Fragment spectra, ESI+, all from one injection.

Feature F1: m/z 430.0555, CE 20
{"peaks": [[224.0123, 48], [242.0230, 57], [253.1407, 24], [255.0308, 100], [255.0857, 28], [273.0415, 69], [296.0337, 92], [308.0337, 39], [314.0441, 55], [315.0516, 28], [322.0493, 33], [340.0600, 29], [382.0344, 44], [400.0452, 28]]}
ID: Tentative formulas, best first: C15H16N3O10S+, score 0.82. Top candidate: [M+H]+ of C15H15N3O10S. Under C15H16N3O10S+: peaks explained: 400.0452 C14H14N3O9S+, 382.0344 C14H12N3O8S+, 340.0600 C13H14N3O6S+, 322.0493 C13H12N3O5S+, 314.0441 C11H12N3O6S+, 308.0337 C12H10N3O5S+, 296.0337 C11H10N3O5S+, 242.0230 C8H8N3O4S+, 224.0123 C8H6N3O3S+. Losses from the precursor: CH2O to 400.0452.

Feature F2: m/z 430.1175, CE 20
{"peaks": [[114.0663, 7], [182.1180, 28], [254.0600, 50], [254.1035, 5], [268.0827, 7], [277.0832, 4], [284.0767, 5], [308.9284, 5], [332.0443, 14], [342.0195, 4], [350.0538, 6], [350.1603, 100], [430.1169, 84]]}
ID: Losses from the precursor: SO3 to 350.1603. Small ions: 114.0663 C4H8N3O+.

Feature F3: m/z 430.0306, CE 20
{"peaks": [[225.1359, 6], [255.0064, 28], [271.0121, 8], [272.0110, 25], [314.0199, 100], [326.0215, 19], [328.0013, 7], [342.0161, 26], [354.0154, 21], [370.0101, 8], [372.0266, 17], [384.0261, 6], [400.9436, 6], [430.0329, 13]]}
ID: Tentative formulas, best first: C18H14ClNNaO8+, score 0.31.

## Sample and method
Source given for the study: Homo sapiens
Project: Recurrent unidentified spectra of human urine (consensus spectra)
